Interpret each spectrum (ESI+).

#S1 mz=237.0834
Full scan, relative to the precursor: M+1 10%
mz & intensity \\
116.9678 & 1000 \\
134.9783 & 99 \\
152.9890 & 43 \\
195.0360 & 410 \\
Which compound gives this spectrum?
Likely calcium adduct ion: CaC8H21O3S+. Observed at 1.2 min.

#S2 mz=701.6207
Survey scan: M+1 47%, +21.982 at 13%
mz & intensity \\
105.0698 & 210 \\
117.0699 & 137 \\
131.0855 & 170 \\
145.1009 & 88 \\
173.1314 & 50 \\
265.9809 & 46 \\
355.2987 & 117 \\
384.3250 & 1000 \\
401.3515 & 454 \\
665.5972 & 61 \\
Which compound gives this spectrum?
Tentatively CCCCCCC(O)CCCCCCCCCCC(=O)NCc1cccc(CNC(=O)CCCCCCCCCCC(O)CCCCCC)c1 or a related isomer (C44H80N2O4, [M+H]+). Likely class: Fatty Acyls. Observed at 1.2 min.
Peaks:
  m/z 105.0698 C8H9+
  m/z 117.0699 C9H9+
  m/z 131.0855 C10H11+
  m/z 145.1009 C11H13+
  m/z 173.1314 C13H17+
  m/z 355.2987 C25H39O+
  m/z 384.3250 C26H42NO+
  m/z 401.3515 C26H45N2O+
  m/z 665.5972 C44H77N2O2+
Possible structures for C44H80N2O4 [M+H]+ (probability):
  CCCCCCC(O)CCCCCCCCCCC(=O)NCc1cccc(CNC(=O)CCCCCCCCCCC(O)CCCCCC)c1: 53%
  something else: 47%

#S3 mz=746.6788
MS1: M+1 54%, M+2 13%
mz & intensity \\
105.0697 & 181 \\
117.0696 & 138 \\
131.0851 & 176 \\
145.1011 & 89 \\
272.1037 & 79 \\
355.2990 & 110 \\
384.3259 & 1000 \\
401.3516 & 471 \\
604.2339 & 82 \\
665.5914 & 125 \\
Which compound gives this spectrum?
Fragments with one fitting formula: 145.1011 C11H13+, 131.0851 C10H11+, 117.0696 C9H9+, 105.0697 C8H9+. Ranked ion formulas (unconfirmed): C44H93NO5P+ (score 0.29, explains 68%). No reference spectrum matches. Observed at 1.2 min.

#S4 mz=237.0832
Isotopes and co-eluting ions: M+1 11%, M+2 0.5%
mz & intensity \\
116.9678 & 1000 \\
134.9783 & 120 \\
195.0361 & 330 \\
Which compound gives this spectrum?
Likely calcium adduct ion: CaC8H21O3S+. Observed at 1.3 min.

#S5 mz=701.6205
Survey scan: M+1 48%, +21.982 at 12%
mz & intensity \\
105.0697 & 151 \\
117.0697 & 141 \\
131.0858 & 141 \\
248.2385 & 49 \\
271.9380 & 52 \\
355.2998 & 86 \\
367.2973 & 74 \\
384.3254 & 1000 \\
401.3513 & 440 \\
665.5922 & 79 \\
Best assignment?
Tentatively CCCCCCC(O)CCCCCCCCCCC(=O)NCc1cccc(CNC(=O)CCCCCCCCCCC(O)CCCCCC)c1 or a related isomer (C44H80N2O4, [M+H]+). Likely class: Fatty Acyls. Observed at 1.3 min.
Peaks:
  m/z 105.0697 C8H9+
  m/z 117.0697 C9H9+
  m/z 131.0858 C10H11+
  m/z 355.2998 C25H39O+
  m/z 367.2973 C26H39O+
  m/z 384.3254 C26H42NO+
  m/z 401.3513 C26H45N2O+
Possible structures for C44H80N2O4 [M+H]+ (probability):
  CCCCCCC(O)CCCCCCCCCCC(=O)NCc1cccc(CNC(=O)CCCCCCCCCCC(O)CCCCCC)c1: 53%
  something else: 47%

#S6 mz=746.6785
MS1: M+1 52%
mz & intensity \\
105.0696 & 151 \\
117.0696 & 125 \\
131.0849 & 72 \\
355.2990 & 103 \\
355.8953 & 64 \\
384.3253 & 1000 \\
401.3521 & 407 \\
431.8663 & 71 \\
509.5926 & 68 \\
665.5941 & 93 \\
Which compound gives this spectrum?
Fragments with one fitting formula: 131.0849 C10H11+, 117.0696 C9H9+, 105.0696 C8H9+. Ranked ion formulas (unconfirmed): C44H93NO5P+ (score 0.45, explains 75%). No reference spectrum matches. Observed at 1.3 min.

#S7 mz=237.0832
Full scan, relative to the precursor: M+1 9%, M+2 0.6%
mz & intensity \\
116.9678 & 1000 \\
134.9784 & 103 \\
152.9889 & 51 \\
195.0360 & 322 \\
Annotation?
Likely calcium adduct ion: CaC8H21O3S+. Observed at 1.4 min.

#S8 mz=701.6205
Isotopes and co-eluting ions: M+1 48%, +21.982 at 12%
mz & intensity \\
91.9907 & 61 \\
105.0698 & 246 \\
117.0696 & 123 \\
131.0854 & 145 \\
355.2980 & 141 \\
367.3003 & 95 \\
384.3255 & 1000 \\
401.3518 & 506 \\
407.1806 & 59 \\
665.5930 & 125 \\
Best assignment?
Tentatively CCCCCCC(O)CCCCCCCCCCC(=O)NCc1cccc(CNC(=O)CCCCCCCCCCC(O)CCCCCC)c1 or a related isomer (C44H80N2O4, [M+H]+). Likely class: Fatty Acyls. Observed at 1.4 min.
Peaks:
  m/z 105.0698 C8H9+
  m/z 117.0696 C9H9+
  m/z 131.0854 C10H11+
  m/z 355.2980 C25H39O+
  m/z 367.3003 C26H39O+
  m/z 384.3255 C26H42NO+
  m/z 401.3518 C26H45N2O+
Possible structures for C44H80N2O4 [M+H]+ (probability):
  CCCCCCC(O)CCCCCCCCCCC(=O)NCc1cccc(CNC(=O)CCCCCCCCCCC(O)CCCCCC)c1: 52%
  something else: 48%

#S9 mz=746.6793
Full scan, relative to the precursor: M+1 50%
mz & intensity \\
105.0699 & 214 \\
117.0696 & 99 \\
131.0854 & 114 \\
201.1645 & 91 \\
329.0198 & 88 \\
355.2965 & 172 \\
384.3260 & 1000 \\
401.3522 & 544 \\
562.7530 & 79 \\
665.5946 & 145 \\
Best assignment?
Fragments with one fitting formula: 131.0854 C10H11+, 117.0696 C9H9+, 105.0699 C8H9+. No formula scored well. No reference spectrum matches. Observed at 1.5 min.

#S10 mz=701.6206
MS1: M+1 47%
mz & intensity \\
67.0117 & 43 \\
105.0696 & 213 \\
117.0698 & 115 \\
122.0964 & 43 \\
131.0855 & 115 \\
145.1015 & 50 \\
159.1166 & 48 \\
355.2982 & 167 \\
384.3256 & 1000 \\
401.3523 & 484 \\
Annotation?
Tentatively CCCCCCC(O)CCCCCCCCCCC(=O)NCc1cccc(CNC(=O)CCCCCCCCCCC(O)CCCCCC)c1 or a related isomer (C44H80N2O4, [M+H]+). Observed at 1.6 min.
Peaks:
  m/z 105.0696 C8H9+
  m/z 117.0698 C9H9+
  m/z 122.0964 C8H12N+
  m/z 131.0855 C10H11+
  m/z 145.1015 C11H13+
  m/z 159.1166 C12H15+
  m/z 355.2982 C25H39O+
  m/z 384.3256 C26H42NO+
  m/z 401.3523 C26H45N2O+
Possible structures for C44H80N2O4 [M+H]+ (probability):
  CCCCCCC(O)CCCCCCCCCCC(=O)NCc1cccc(CNC(=O)CCCCCCCCCCC(O)CCCCCC)c1: 53%
  something else: 47%

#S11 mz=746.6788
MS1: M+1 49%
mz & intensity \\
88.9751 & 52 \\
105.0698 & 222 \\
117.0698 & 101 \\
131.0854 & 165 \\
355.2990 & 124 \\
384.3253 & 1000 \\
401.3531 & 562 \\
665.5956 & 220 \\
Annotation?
Fragments with one fitting formula: 131.0854 C10H11+, 117.0698 C9H9+, 105.0698 C8H9+. Ranked ion formulas (unconfirmed): C44H93NO5P+ (score 0.39, explains 94%). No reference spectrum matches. Observed at 1.6 min.

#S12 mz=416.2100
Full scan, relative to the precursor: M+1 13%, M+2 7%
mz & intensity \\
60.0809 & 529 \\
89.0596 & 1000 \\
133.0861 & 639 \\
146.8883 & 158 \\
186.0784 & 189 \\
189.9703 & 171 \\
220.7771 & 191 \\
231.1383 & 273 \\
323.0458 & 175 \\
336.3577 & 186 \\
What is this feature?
Fragments with one fitting formula: 133.0861 C6H13O3+, 89.0596 C4H9O2+, 60.0809 C3H10N+. Often a marker: 133.0861 (polyethylene glycol unit), 89.0596 (polyethylene glycol unit); isomers are possible. No formula scored well. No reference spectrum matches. Observed at 1.6 min.

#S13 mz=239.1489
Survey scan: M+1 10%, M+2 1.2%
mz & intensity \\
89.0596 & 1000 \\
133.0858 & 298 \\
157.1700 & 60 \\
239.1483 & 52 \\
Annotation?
[M+H]+ of C10H22O6, probably pentaethylene glycol, OCCOCCOCCOCCOCCO. Likely class: Organooxygen compounds. Observed at 1.6 min.
Peaks:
  m/z 89.0596 C4H9O2+ (*CCOCCO)
  m/z 133.0858 C6H13O3+ (*CCOCCOCCO)
  m/z 239.1483 C10H23O6+ (precursor)
Possible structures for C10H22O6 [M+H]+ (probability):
  pentaethylene glycol, OCCOCCOCCOCCOCCO: 87%
  something else: 13%

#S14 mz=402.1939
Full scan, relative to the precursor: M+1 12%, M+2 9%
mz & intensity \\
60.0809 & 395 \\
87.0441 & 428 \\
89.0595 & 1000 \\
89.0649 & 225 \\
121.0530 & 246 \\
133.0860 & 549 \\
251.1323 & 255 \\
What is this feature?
Ranked ion formulas (unconfirmed): C19H32NO6S+ (score 0.80, explains 89%). Under C19H32NO6S+: main product ions: 133.0860 C6H13O3+, 89.0595 C4H9O2+, 87.0441 C4H7O2+, 60.0809 C3H10N+. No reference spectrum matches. Observed at 1.6 min.

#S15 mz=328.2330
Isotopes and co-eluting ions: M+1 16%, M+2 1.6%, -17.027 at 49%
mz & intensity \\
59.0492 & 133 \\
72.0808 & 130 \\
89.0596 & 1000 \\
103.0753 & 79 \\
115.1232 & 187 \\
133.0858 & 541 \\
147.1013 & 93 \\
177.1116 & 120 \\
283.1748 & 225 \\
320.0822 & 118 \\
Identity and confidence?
[M+NH4]+ of C14H30O7; best candidate, uncertain: CCOCCOCCOCCOCCOCCOCCO. Likely class: Organooxygen compounds. Observed at 1.6 min.
Peaks:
  m/z 59.0492 C3H7O+
  m/z 89.0596 C4H9O2+
  m/z 103.0753 C5H11O2+
  m/z 133.0858 C6H13O3+
  m/z 147.1013 C7H15O3+
  m/z 177.1116 C8H17O4+
  m/z 283.1748 C12H27O7+
Possible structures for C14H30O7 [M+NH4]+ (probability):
  CCOCCOCCOCCOCCOCCOCCO: 58%
  something else: 42%

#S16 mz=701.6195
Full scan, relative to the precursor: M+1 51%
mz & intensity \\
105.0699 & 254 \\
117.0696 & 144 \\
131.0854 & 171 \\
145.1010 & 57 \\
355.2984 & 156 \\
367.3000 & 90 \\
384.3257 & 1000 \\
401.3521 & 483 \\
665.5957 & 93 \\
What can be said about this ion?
Tentatively CCCCCCC(O)CCCCCCCCCCC(=O)NCc1cccc(CNC(=O)CCCCCCCCCCC(O)CCCCCC)c1 or a related isomer (C44H80N2O4, [M+H]+). Likely class: Fatty Acyls. Observed at 1.7 min.
Peaks:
  m/z 105.0699 C8H9+
  m/z 117.0696 C9H9+
  m/z 131.0854 C10H11+
  m/z 145.1010 C11H13+
  m/z 355.2984 C25H39O+
  m/z 367.3000 C26H39O+
  m/z 384.3257 C26H42NO+
  m/z 401.3521 C26H45N2O+
  m/z 665.5957 C44H77N2O2+
Possible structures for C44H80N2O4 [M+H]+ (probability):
  CCCCCCC(O)CCCCCCCCCCC(=O)NCc1cccc(CNC(=O)CCCCCCCCCCC(O)CCCCCC)c1: 53%
  something else: 47%

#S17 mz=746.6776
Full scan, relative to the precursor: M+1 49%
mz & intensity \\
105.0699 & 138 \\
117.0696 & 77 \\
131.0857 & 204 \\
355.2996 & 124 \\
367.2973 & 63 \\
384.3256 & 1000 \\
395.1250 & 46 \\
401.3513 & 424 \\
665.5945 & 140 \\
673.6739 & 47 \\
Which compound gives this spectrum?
Fragments with one fitting formula: 131.0857 C10H11+, 117.0696 C9H9+, 105.0699 C8H9+. No formula scored well. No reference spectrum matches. Observed at 1.7 min.

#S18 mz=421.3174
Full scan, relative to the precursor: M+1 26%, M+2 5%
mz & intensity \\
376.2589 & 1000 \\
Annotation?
Mass differences fit C2H7N to 376.2589. Ranked ion formulas (unconfirmed): C23H41N4O3+ (score 0.55, explains 85%). The first would be C23H40N4O3 as [M+H]+. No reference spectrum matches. Observed at 1.8 min.

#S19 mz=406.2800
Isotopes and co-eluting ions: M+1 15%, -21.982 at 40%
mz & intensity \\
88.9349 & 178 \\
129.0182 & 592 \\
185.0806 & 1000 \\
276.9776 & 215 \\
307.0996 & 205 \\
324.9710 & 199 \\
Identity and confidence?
Ion C20H40NO7+, likely [M+NH4]+ of C20H36O7; structure open. Likely class: Carboxylic acids and derivatives. A better scan would help confirm this. Observed at 1.8 min.
Peaks:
  m/z 129.0182 C5H5O4+
  m/z 185.0806 C9H13O4+
Possible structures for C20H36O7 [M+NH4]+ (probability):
  CCCCCCOC(=O)C(O)(CC(=O)OCCCC)CC(=O)OCCCC: 25%
  CCCCCCOC(=O)CC(O)(CC(=O)OCCCC)C(=O)OCCCC (in silico): 13%
  tributyl 2-ethoxypropane-1,2,3-tricarboxylate, CCCCOC(=O)CC(CC(=O)OCCCC)(OCC)C(=O)OCCCC: 3%
  something else: 59%

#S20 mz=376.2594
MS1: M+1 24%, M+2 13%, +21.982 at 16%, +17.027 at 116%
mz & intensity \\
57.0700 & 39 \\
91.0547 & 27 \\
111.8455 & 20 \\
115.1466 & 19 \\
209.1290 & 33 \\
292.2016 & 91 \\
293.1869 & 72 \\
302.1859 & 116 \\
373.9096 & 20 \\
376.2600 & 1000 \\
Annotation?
[M+H]+ of C21H33N3O3, probably CC(C)(C)C(=O)Nc1cc(NC(=O)C(C)(C)C)cc(NC(=O)C(C)(C)C)c1. Observed at 1.8 min.
Peaks:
  m/z 57.0700 C4H9+ (*C(C)(C)C)
  m/z 91.0547 C7H7+
  m/z 209.1290 C11H17N2O2+
  m/z 292.2016 C16H26N3O2+ (*Nc1cc(NC(=O)C(C)(C)C)cc(NC(=O)C(C)(C)C)c1)
  m/z 293.1869 C16H25N2O3+
  m/z 302.1859 C17H24N3O2+
  m/z 376.2600 C21H34N3O3+ (precursor)
Possible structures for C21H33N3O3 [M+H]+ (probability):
  CC(C)(C)C(=O)Nc1cc(NC(=O)C(C)(C)C)cc(NC(=O)C(C)(C)C)c1: 73%
  something else: 27%

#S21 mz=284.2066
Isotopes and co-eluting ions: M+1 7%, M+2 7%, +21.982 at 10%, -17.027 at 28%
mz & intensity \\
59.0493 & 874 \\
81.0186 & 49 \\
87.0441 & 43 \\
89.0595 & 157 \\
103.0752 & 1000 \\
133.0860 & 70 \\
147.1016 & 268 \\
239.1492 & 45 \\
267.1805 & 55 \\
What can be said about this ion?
[M+NH4]+ of C12H26O6, probably 2,5,8,11,14,17-Hexaoxaoctadecane, COCCOCCOCCOCCOCCOC. Likely class: Organooxygen compounds. Observed at 1.9 min.
Peaks:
  m/z 59.0493 C3H7O+
  m/z 81.0186 CH5O4+
  m/z 87.0441 C4H7O2+
  m/z 89.0595 C4H9O2+ (*COCCOC)
  m/z 103.0752 C5H11O2+ (*CCOCCOC)
  m/z 133.0860 C6H13O3+ (*COCCOCCOC)
  m/z 147.1016 C7H15O3+ (*CCOCCOCCOC)
  m/z 239.1492 C10H23O6+
  m/z 267.1805 C12H27O6+
Possible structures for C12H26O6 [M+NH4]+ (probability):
  2,5,8,11,14,17-Hexaoxaoctadecane, COCCOCCOCCOCCOCCOC: 86%
  something else: 14%

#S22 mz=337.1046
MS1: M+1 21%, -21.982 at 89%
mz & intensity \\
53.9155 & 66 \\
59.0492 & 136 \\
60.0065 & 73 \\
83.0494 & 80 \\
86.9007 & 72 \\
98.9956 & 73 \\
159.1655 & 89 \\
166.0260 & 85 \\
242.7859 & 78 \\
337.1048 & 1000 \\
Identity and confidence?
Tentative composition C18H18NaO5+. This ion alone may not settle the call. Observed at 1.9 min.

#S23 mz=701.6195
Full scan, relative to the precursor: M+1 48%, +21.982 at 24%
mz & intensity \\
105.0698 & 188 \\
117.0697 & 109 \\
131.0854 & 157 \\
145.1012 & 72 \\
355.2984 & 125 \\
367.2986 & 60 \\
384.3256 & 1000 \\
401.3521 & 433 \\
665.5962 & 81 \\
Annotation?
Tentatively CCCCCCC(O)CCCCCCCCCCC(=O)NCc1cccc(CNC(=O)CCCCCCCCCCC(O)CCCCCC)c1 or a related isomer (C44H80N2O4, [M+H]+). Likely class: Fatty Acyls. Observed at 1.9 min.
Peaks:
  m/z 105.0698 C8H9+
  m/z 117.0697 C9H9+
  m/z 131.0854 C10H11+
  m/z 145.1012 C11H13+
  m/z 355.2984 C25H39O+
  m/z 367.2986 C26H39O+
  m/z 384.3256 C26H42NO+
  m/z 401.3521 C26H45N2O+
  m/z 665.5962 C44H77N2O2+
Possible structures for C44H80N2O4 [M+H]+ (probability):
  CCCCCCC(O)CCCCCCCCCCC(=O)NCc1cccc(CNC(=O)CCCCCCCCCCC(O)CCCCCC)c1: 54%
  something else: 46%

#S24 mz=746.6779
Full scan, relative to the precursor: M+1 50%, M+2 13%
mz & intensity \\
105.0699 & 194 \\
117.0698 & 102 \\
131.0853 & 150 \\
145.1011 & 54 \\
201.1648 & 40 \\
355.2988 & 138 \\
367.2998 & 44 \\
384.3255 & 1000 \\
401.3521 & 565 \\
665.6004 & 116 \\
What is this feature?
Fragments with one fitting formula: 145.1011 C11H13+, 131.0853 C10H11+, 117.0698 C9H9+, 105.0699 C8H9+. Ranked ion formulas (unconfirmed): C44H93NO5P+ (score 0.25, explains 85%). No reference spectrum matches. Observed at 1.9 min.

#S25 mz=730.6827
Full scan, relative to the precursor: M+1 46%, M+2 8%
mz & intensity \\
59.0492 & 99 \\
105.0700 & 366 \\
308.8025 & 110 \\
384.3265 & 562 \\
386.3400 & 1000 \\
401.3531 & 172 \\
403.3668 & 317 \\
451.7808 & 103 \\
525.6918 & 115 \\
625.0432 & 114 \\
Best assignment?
Fragments with one fitting formula: 105.0700 C8H9+, 59.0492 C3H7O+. Ranked ion formulas (unconfirmed): C44H93NO4P+ (score 0.34, explains 54%). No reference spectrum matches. Observed at 1.9 min.

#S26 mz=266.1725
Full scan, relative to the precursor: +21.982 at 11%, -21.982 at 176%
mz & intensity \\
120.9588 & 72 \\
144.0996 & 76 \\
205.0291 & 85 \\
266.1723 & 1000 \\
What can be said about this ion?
Ion formula C13H25NNaO3+; adduct and structure open. This ion alone may not settle the call. Observed at 1.9 min.

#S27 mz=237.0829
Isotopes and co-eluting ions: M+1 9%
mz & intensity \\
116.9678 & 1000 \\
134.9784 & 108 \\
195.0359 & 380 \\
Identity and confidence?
Likely calcium adduct ion: CaC8H21O3S+. Observed at 2.0 min.

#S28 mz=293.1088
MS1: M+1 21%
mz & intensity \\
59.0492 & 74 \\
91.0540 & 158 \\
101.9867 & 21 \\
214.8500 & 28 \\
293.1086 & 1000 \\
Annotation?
[M+H]+ of C19H17OP; best candidate, uncertain: Benzyldiphenylphosphine oxide, O=P(Cc1ccccc1)(c1ccccc1)c1ccccc1. Observed at 2.0 min.

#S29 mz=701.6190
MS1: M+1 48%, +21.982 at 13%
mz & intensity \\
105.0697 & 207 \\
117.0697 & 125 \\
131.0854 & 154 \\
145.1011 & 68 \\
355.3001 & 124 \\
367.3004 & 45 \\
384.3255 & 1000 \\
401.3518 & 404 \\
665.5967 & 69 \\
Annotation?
Tentatively CCCCCCC(O)CCCCCCCCCCC(=O)NCc1cccc(CNC(=O)CCCCCCCCCCC(O)CCCCCC)c1 or a related isomer (C44H80N2O4, [M+H]+). Likely class: Fatty Acyls. Observed at 2.0 min.
Peaks:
  m/z 105.0697 C8H9+
  m/z 117.0697 C9H9+
  m/z 131.0854 C10H11+
  m/z 145.1011 C11H13+
  m/z 355.3001 C25H39O+
  m/z 367.3004 C26H39O+
  m/z 384.3255 C26H42NO+
  m/z 401.3518 C26H45N2O+
  m/z 665.5967 C44H77N2O2+
Possible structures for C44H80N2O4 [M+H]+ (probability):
  CCCCCCC(O)CCCCCCCCCCC(=O)NCc1cccc(CNC(=O)CCCCCCCCCCC(O)CCCCCC)c1: 54%
  something else: 46%

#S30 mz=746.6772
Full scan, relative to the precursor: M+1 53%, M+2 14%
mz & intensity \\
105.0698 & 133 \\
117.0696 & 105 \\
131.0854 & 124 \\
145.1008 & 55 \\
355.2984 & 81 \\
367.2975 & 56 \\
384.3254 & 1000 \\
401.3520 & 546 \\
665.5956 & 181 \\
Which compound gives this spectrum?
Fragments with one fitting formula: 145.1008 C11H13+, 131.0854 C10H11+, 117.0696 C9H9+, 105.0698 C8H9+. Ranked ion formulas (unconfirmed): C44H93NO5P+ (score 0.23, explains 88%); C46H88N3O4+ (score 0.08, explains 86%). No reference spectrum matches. Observed at 2.0 min.

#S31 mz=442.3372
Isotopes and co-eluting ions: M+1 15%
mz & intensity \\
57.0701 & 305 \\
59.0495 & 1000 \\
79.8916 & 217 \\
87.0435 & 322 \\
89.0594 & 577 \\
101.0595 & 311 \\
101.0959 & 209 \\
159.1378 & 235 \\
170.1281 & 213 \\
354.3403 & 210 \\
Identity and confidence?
Tentative composition C21H48NO8+. Observed at 2.0 min.
Peaks:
  m/z 57.0701 C4H9+
  m/z 59.0495 C3H7O+
  m/z 87.0435 C4H7O2+
  m/z 89.0594 C4H9O2+
  m/z 101.0595 C5H9O2+
  m/z 101.0959 C6H13O+
  m/z 159.1378 C9H19O2+

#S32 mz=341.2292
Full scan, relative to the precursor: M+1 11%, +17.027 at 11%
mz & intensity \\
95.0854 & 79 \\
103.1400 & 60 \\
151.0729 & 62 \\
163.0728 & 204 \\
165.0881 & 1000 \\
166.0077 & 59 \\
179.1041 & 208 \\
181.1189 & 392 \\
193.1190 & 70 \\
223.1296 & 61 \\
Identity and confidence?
Fragments with one fitting formula: 95.0854 C7H11+. Ranked ion formulas (unconfirmed): C17H34NaO5+ (score 0.14, explains 74%). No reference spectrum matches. Observed at 2.0 min.

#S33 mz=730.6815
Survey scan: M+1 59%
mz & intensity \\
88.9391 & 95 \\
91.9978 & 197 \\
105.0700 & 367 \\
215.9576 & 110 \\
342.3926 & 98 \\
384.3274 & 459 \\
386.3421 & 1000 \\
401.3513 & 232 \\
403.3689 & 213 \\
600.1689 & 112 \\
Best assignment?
Fragments with one fitting formula: 105.0700 C8H9+. Ranked ion formulas (unconfirmed): C46H88N3O3+ (score 0.48, explains 52%). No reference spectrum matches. Observed at 2.0 min.

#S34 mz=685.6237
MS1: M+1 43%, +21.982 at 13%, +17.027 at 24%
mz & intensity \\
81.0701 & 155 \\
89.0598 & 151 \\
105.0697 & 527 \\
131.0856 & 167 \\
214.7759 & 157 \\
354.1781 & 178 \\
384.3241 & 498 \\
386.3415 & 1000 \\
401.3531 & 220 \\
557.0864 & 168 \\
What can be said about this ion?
Ion C44H81N2O3+, likely [M+H]+ of C44H80N2O3; structure open. Likely class: Fatty Acyls. A better scan would help confirm this. Observed at 2.0 min.
Peaks:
  m/z 81.0701 C6H9+
  m/z 105.0697 C8H9+
  m/z 131.0856 C10H11+
  m/z 384.3241 C26H42NO+
  m/z 386.3415 C26H44NO+
  m/z 401.3531 C26H45N2O+
Possible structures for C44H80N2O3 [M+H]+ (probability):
  CCCCCCCCCCCCCCCCCC(=O)NCc1cccc(CNC(=O)CCCCCCCCCCC(O)CCCCCC)c1: 22%
  something else: 78%

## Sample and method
Organism: Homo sapiens
Instrument: Thermo Q Exactive Orbitrap
Time: 24 hours
Method: reversed phase C30, positive mode
Material: lung cancer cells
Strain: A549
Genotype: wild type
This injection: sample source: A549 cell line
Dataset: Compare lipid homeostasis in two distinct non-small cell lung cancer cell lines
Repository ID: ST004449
